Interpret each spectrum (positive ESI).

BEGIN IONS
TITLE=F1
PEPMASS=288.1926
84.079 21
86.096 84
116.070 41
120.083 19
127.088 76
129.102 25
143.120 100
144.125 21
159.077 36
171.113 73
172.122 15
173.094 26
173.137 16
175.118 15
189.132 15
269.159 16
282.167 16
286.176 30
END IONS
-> Ion C13H26N3O4+, likely [M+H]+ of C13H25N3O4; structure open. A better scan would help confirm this. Estimated probability 0.74. Eluted at 1.9 min.
Ranked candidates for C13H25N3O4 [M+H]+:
- 0.15 Gly-Ile-Val, CCC(C)C(NC(=O)CN)C(=O)NC(C(=O)O)C(C)C
- 0.06 Gly-Leu-Val, CC(C)CC(NC(=O)CN)C(=O)NC(C(=O)O)C(C)C
- 0.04 Leu-Gly-Val, CC(C)CC(N)C(=O)NCC(=O)NC(C(=O)O)C(C)C
- 0.75 not listed
Fragment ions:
- 86.096 C5H12N+
- 116.070 C5H10NO2+
- 120.083 C8H10N+
- 127.088 C6H11N2O+
- 129.102 C6H13N2O+
- 143.120 C7H15N2O+
- 159.077 C6H11N2O3+
- 171.113 C8H15N2O2+
- 173.094 C7H13N2O3+

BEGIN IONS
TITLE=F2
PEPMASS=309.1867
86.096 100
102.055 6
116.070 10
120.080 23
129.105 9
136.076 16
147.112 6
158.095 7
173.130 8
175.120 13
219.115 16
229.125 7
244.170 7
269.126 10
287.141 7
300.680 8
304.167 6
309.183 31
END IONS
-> Fragments with one fitting formula: 147.112 C6H15N2O2+, 116.070 C5H10NO2+, 102.055 C4H8NO2+, 86.096 C5H12N+. Formula: undetermined. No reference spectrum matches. Eluted at 2.0 min.

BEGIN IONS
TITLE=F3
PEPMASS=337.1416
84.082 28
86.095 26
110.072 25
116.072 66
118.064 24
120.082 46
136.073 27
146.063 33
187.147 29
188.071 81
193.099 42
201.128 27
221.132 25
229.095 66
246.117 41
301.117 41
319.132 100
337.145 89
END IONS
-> Neutral losses: H2O to 319.132. Fragments with one fitting formula: 116.072 C5H10NO2+, 86.095 C5H12N+, 84.082 C5H10N+. Formula: undetermined. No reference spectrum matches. Eluted at 2.0 min.

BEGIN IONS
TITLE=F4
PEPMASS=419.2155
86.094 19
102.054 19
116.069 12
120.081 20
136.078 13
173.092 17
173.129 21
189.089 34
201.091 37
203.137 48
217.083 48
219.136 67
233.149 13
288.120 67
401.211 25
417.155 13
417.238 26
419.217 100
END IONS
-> Ion formula probably C17H31N4O8+. Estimated probability 0.70. Eluted at 2.0 min.
Fragment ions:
- 120.081 C8H10N+
- 173.092 C7H13N2O3+
- 173.129 C8H17N2O2+
- 189.089 C7H13N2O4+
- 201.091 C13H13O2+
- 217.083 C8H13N2O5+
- 219.136 C9H19N2O4+
- 233.149 C10H21N2O4+
- 288.120 C11H18N3O6+
- 419.217 precursor

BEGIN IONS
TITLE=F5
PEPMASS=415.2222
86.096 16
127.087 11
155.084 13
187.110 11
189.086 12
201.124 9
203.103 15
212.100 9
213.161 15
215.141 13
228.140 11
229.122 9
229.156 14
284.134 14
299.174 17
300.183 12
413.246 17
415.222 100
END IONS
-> Ion C18H31N4O7+, likely [M+H]+ of C18H30N4O7; structure open. A better scan would help confirm this. Estimated probability 0.73. Eluted at 2.0 min.
Fragment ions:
- 86.096 C5H12N+
- 127.087 C6H11N2O+
- 189.086 C7H13N2O4+
- 201.124 C9H17N2O3+
- 203.103 C8H15N2O4+
- 213.161 C11H21N2O2+
- 228.140 C15H18NO+
- 229.122 C15H17O2+
- 229.156 C11H21N2O3+
- 299.174 C13H23N4O4+
- 300.183 C15H26NO5+
- 415.222 precursor

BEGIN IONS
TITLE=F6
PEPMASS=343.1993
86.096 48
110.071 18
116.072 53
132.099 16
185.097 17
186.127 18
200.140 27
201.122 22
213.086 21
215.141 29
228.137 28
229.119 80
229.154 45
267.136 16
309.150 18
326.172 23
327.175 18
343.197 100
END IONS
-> Ion formula probably C15H27N4O5+. A better scan would help confirm this. Estimated probability 0.69. Eluted at 2.1 min.
Fragment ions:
- 86.096 C5H12N+
- 110.071 C5H8N3+
- 116.072 C5H10NO2+
- 185.097 C13H13O+
- 186.127 C13H16N+
- 200.140 C9H18N3O2+
- 201.122 C9H17N2O3+
- 213.086 C9H13N2O4+
- 215.141 C10H19N2O3+
- 229.119 C10H17N2O4+
- 229.154 C11H21N2O3+
- 267.136 C13H19N2O4+ (C2H8N2O lost)
- 326.172 C15H24N3O5+ (NH3 lost)
- 343.197 precursor

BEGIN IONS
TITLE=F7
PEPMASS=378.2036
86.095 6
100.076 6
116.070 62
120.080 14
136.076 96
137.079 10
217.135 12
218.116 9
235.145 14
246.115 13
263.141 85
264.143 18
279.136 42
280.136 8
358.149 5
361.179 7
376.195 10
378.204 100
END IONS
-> Tentatively Val-Tyr-Pro, CC(C)C(N)C(=O)NC(Cc1ccc(O)cc1)C(=O)N1CCCC1C(=O)O or a related isomer (C19H27N3O5, [M+H]+). Class: Carboxylic acids and derivatives. Estimated probability 0.52. Eluted at 2.1 min.
Ranked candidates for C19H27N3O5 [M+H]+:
- 0.13 Val-Tyr-Pro, CC(C)C(N)C(=O)NC(Cc1ccc(O)cc1)C(=O)N1CCCC1C(=O)O
- 0.11 NCCCCC(=O)NC(Cc1ccc(O)cc1)C(=O)N1CCCC1C(=O)O (in silico)
- 0.07 Tyr-Val-Pro, CC(C)C(NC(=O)C(N)Cc1ccc(O)cc1)C(=O)N1CCCC1C(=O)O
- 0.69 not listed
Fragment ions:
- 86.095 C5H12N+
- 100.076 C5H10NO+
- 116.070 C5H10NO2+
- 120.080 C8H10N+
- 136.076 C8H10NO+
- 217.135 C13H17N2O+
- 218.116 C13H16NO2+
- 235.145 C13H19N2O2+
- 263.141 C14H19N2O3+
- 279.136 C14H19N2O4+ (C5H9NO lost)
- 361.179 C19H25N2O5+ (NH3 lost)
- 378.204 precursor

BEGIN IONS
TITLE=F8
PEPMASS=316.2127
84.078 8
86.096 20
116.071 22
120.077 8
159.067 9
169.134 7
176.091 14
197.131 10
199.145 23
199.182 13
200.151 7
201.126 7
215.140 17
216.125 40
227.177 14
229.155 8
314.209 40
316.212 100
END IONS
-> Ion C16H30NO5+, likely [M+H]+ of C16H29NO5; structure open. Eluted at 2.1 min.

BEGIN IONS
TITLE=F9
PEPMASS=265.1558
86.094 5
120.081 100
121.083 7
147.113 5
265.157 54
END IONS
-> Likely Phenylalanylvaline, CC(C)C(NC(=O)C(N)Cc1ccccc1)C(=O)O or a close isomer (C14H20N2O3, [M+H]+). Class: Carboxylic acids and derivatives. Estimated probability 0.87. Eluted at 2.1 min.
Ranked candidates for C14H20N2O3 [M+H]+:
- 0.87 Phenylalanylvaline, CC(C)C(NC(=O)C(N)Cc1ccccc1)C(=O)O
- 0.13 not listed
Fragment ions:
- 120.081 C8H10N+
- 147.113 C6H15N2O2+
- 265.157 precursor

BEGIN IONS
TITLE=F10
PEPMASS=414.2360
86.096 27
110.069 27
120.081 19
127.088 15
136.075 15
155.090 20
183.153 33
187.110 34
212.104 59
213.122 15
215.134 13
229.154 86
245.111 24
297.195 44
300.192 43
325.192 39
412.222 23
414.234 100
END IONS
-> Ion C18H32N5O6+, likely [M+H]+ of C18H31N5O6; structure open. Class: Polypeptides. A better scan would help confirm this. Estimated probability 0.93. Eluted at 2.1 min.
Fragment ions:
- 86.096 C5H12N+
- 120.081 C8H10N+
- 127.088 C6H11N2O+
- 212.104 C9H14N3O3+
- 229.154 C11H21N2O3+
- 297.195 C14H25N4O3+
- 300.192 C14H26N3O4+
- 414.234 precursor

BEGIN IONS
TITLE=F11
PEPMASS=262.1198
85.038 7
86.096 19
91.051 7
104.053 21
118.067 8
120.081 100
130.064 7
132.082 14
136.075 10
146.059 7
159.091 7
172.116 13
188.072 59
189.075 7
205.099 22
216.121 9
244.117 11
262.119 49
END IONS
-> Ion C13H16N3O3+, likely [M+H]+ of C13H15N3O3; structure open. Class: Carboxylic acids and derivatives. Estimated probability 0.83. Eluted at 2.1 min.
Ranked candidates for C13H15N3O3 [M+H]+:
- 0.49 Glycyl-tryptophan, NCC(=O)NC(Cc1c[nH]c2ccccc12)C(=O)O
- 0.51 not listed
Fragment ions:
- 86.096 C5H12N+
- 91.051 C2H7N2O2+
- 118.067 C8H8N+
- 120.081 C8H10N+
- 132.082 C9H10N+
- 136.075 C8H10NO+
- 146.059 C9H8NO+
- 159.091 C10H11N2+
- 188.072 C11H10NO2+ (C2H6N2O lost)
- 205.099 C11H13N2O2+ (C2H3NO lost)
- 262.119 precursor

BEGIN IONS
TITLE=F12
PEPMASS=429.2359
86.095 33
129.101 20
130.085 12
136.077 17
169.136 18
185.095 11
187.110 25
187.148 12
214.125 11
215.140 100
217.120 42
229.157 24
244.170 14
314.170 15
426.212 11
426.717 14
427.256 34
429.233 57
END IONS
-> Ion C19H33N4O7+, likely [M+H]+ of C19H32N4O7; structure open. A better scan would help confirm this. Estimated probability 0.89. Eluted at 2.1 min.
Ranked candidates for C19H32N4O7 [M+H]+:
- 0.05 CC(C)C(N)C(=O)NC(CC(=O)O)C(=O)N1CCCC1C(=O)NC(C(=O)O)C(C)C (in silico)
- 0.05 CC(C)C(NC(=O)C1CCCN1C(=O)C(NC(=O)C(N)CC(=O)O)C(C)C)C(=O)O (in silico)
- 0.90 not listed
Fragment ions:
- 86.095 C5H12N+
- 136.077 C8H10NO+
- 187.148 C14H19+
- 215.140 C10H19N2O3+
- 217.120 C9H17N2O4+
- 244.170 C16H22NO+
- 314.170 C14H24N3O5+
- 429.233 precursor

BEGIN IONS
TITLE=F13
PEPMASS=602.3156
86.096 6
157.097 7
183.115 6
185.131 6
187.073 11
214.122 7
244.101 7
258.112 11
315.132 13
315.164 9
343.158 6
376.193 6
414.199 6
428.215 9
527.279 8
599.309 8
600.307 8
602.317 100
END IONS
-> Ion C25H44N7O10+, likely [M+H]+ of C25H43N7O10; structure open. A better scan would help confirm this. Estimated probability 0.73. Eluted at 2.1 min.
Fragment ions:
- 86.096 C5H12N+
- 157.097 C7H13N2O2+
- 185.131 C14H17+
- 214.122 C14H16NO+
- 527.279 C23H39N6O8+ (C2H5NO2 lost)
- 602.317 precursor

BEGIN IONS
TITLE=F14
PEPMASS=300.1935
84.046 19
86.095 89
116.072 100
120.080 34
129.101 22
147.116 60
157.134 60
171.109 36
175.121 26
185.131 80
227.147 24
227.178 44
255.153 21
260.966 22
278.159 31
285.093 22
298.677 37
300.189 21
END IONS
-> Ion C14H26N3O4+, likely [M+H]+ of C14H25N3O4; structure open. A better scan would help confirm this. Estimated probability 0.91. Eluted at 2.2 min.
Ranked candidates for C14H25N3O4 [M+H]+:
- 0.07 Ala-Ile-Pro, CCC(C)C(NC(=O)C(C)N)C(=O)N1CCCC1C(=O)O
- 0.05 Ala-Leu-Pro, CC(C)CC(NC(=O)C(C)N)C(=O)N1CCCC1C(=O)O
- 0.04 Leu-Ala-Pro, CC(C)CC(N)C(=O)NC(C)C(=O)N1CCCC1C(=O)O
- 0.84 not listed
Fragment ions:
- 86.095 C5H12N+
- 116.072 C5H10NO2+
- 120.080 C8H10N+
- 129.101 C6H13N2O+
- 147.116 C11H15+
- 157.134 C8H17N2O+
- 185.131 C9H17N2O2+
- 300.189 precursor

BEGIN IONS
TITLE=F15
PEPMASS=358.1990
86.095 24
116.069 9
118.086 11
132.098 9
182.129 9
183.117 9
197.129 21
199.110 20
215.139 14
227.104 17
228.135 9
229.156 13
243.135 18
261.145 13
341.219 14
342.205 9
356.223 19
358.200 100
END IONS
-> Ion formula probably C16H28N3O6+. Estimated probability 0.78. Eluted at 2.2 min.
Ranked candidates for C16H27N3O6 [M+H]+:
- 0.13 Pro-Glu-Ile, CCC(C)C(NC(=O)C(CCC(=O)O)NC(=O)C1CCCN1)C(=O)O
- 0.87 not listed
Fragment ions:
- 86.095 C5H12N+
- 118.086 C5H12NO2+
- 182.129 C9H16N3O+
- 183.117 C14H15+
- 197.129 C10H17N2O2+
- 199.110 C14H15O+
- 215.139 C10H19N2O3+
- 227.104 C10H15N2O4+
- 228.135 C10H18N3O3+
- 229.156 C11H21N2O3+
- 243.135 C11H19N2O4+
- 261.145 C11H21N2O5+ (C5H7NO lost)
- 358.200 precursor

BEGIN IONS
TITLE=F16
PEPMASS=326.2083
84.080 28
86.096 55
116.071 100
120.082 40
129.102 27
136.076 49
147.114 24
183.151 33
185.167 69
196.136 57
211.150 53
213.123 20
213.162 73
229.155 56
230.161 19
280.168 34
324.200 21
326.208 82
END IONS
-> Ion C16H28N3O4+, likely [M+H]+ of C16H27N3O4; structure open. A better scan would help confirm this. Estimated probability 0.90. Eluted at 2.2 min.
Ranked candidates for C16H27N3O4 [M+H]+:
- 0.07 Pro-Pro-Ile, CCC(C)C(NC(=O)C1CCCN1C(=O)C1CCCN1)C(=O)O
- 0.03 Pro-Ile-Pro, CCC(C)C(NC(=O)C1CCCN1)C(=O)N1CCCC1C(=O)O
- 0.90 not listed
Fragment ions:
- 84.080 C5H10N+
- 86.096 C5H12N+
- 116.071 C5H10NO2+
- 120.082 C8H10N+
- 129.102 C6H13N2O+
- 136.076 C8H10NO+
- 147.114 C6H15N2O2+
- 183.151 C10H19N2O+
- 185.167 C10H21N2O+
- 213.123 C10H17N2O3+
- 213.162 C11H21N2O2+
- 229.155 C11H21N2O3+ (C5H7NO lost)
- 280.168 C14H22N3O3+ (C2H6O lost)
- 326.208 precursor

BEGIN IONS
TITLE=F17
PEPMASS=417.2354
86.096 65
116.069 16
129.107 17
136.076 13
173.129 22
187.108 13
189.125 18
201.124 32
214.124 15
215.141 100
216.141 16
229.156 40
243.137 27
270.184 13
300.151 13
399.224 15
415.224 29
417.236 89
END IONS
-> Ion C18H33N4O7+, likely [M+H]+ of C18H32N4O7; structure open. Estimated probability 0.76. Eluted at 2.2 min.
Fragment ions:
- 86.096 C5H12N+
- 136.076 C8H10NO+
- 173.129 C8H17N2O2+
- 187.108 C8H15N2O3+
- 189.125 C8H17N2O3+
- 201.124 C9H17N2O3+
- 214.124 C14H16NO+
- 215.141 C10H19N2O3+
- 229.156 C11H21N2O3+
- 243.137 C16H19O2+
- 270.184 C13H24N3O3+
- 399.224 C18H31N4O6+ (H2O lost)
- 417.236 precursor

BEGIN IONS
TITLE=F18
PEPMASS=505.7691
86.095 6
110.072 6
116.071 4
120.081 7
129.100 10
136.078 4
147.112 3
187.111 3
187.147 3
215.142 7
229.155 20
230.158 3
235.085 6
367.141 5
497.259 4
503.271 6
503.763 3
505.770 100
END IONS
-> Fragments with one fitting formula: 147.112 C6H15N2O2+, 116.071 C5H10NO2+, 86.095 C5H12N+. Formula: undetermined. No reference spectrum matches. Eluted at 2.2 min.

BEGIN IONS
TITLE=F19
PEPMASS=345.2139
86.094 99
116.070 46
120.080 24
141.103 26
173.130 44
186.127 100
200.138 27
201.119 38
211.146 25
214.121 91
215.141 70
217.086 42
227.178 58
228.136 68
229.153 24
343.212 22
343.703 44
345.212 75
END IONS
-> Ion C15H29N4O5+, likely [M+H]+ of C15H28N4O5; structure open. A better scan would help confirm this. Estimated probability 0.71. Eluted at 2.2 min.
Fragment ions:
- 120.080 C8H10N+
- 141.103 C7H13N2O+
- 173.130 C8H17N2O2+
- 186.127 C13H16N+
- 200.138 C9H18N3O2+
- 211.146 C11H19N2O2+
- 215.141 C10H19N2O3+
- 227.178 C12H23N2O2+
- 228.136 C10H18N3O3+
- 229.153 C11H21N2O3+
- 345.212 precursor

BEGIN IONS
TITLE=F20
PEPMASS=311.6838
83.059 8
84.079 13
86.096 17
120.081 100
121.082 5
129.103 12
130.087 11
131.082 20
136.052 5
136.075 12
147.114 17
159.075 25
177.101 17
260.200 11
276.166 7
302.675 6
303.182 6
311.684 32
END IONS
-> Fragments with one fitting formula: 86.096 C5H12N+. Formula: undetermined. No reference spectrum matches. Eluted at 2.3 min.

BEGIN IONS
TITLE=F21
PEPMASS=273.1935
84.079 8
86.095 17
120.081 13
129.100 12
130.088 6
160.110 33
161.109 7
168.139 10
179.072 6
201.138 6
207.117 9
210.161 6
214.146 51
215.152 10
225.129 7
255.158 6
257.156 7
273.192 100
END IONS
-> Ion C12H25N4O3+, likely [M+H]+ of C12H24N4O3; structure open. Class: Carboxylic acids and derivatives. A better scan would help confirm this. Estimated probability 0.93. Eluted at 2.3 min.
Ranked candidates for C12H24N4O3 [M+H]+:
- 0.11 CCC(C)C(NC(=O)CCCCNC(=N)N)C(=O)O (in silico)
- 0.07 CC(C)CC(NC(=O)CCCCNC(=N)N)C(=O)O (in silico)
- 0.82 not listed
Fragment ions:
- 120.081 C8H10N+
- 168.139 C10H18NO+
- 210.161 C11H20N3O+ (CH5NO2 lost)
- 214.146 C11H20NO3+ (CH5N3 lost)
- 273.192 precursor

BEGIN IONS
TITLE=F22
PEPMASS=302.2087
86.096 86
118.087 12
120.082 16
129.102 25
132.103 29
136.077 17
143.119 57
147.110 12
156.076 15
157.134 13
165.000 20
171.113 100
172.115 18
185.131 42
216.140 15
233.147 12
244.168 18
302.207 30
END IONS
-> Ion C14H28N3O4+, likely [M+H]+ of C14H27N3O4; structure open. A better scan would help confirm this. Estimated probability 0.89. Eluted at 2.3 min.
Fragment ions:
- 86.096 C5H12N+
- 118.087 C5H12NO2+
- 120.082 C8H10N+
- 129.102 C6H13N2O+
- 132.103 C6H14NO2+
- 136.077 C8H10NO+
- 143.119 C7H15N2O+
- 156.076 C6H10N3O2+
- 157.134 C8H17N2O+
- 171.113 C8H15N2O2+
- 302.207 precursor

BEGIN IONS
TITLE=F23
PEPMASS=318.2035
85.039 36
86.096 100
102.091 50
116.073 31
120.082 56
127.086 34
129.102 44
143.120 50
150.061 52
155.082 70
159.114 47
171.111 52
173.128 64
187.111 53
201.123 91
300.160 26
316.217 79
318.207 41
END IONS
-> Ion formula probably C14H28N3O5+. A better scan would help confirm this. Estimated probability 0.83. Eluted at 2.3 min.
Ranked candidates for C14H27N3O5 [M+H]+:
- 0.15 Ser-Ile-Val, CCC(C)C(NC(=O)C(N)CO)C(=O)NC(C(=O)O)C(C)C
- 0.07 Leu-Ser-Val, CC(C)CC(N)C(=O)NC(CO)C(=O)NC(C(=O)O)C(C)C
- 0.07 Ile-Ser-Val, CCC(C)C(N)C(=O)NC(CO)C(=O)NC(C(=O)O)C(C)C
- 0.05 Ser-Leu-Val, CC(C)CC(NC(=O)C(N)CO)C(=O)NC(C(=O)O)C(C)C
- 0.66 not listed
Fragment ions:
- 85.039 C3H5N2O+
- 86.096 C5H12N+
- 102.091 C5H12NO+
- 120.082 C8H10N+
- 127.086 C6H11N2O+
- 129.102 C6H13N2O+
- 143.120 C7H15N2O+
- 155.082 C7H11N2O2+
- 159.114 C7H15N2O2+
- 173.128 C8H17N2O2+
- 201.123 C9H17N2O3+

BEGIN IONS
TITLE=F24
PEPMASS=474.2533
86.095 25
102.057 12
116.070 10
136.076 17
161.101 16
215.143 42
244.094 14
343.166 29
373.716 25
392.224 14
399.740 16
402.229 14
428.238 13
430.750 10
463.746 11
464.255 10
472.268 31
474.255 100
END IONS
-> Fragments with one fitting formula: 116.070 C5H10NO2+, 102.057 C4H8NO2+. Formula: undetermined. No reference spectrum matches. Eluted at 2.3 min.

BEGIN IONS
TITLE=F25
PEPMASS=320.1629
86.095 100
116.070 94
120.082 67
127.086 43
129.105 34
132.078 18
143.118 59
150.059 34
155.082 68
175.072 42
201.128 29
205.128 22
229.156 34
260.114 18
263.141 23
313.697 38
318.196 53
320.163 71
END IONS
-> Ion C16H22N3O4+, likely [M+H]+ of C16H21N3O4; structure open. A better scan would help confirm this. Estimated probability 0.84. Eluted at 2.3 min.
Ranked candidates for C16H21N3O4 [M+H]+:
- 0.08 Gly-Phe-Pro, NCC(=O)NC(Cc1ccccc1)C(=O)N1CCCC1C(=O)O
- 0.08 Gly-Pro-Phe, NCC(=O)N1CCCC1C(=O)NC(Cc1ccccc1)C(=O)O
- 0.84 not listed
Fragment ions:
- 86.095 C5H12N+
- 116.070 C5H10NO2+
- 120.082 C8H10N+
- 127.086 C6H11N2O+
- 143.118 C7H15N2O+
- 155.082 C7H11N2O2+
- 175.072 C6H11N2O4+
- 201.128 C14H17O+
- 263.141 C14H19N2O3+ (C2H3NO lost)
- 320.163 precursor

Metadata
Species: Mus musculus
Instrument: maXis
Preparation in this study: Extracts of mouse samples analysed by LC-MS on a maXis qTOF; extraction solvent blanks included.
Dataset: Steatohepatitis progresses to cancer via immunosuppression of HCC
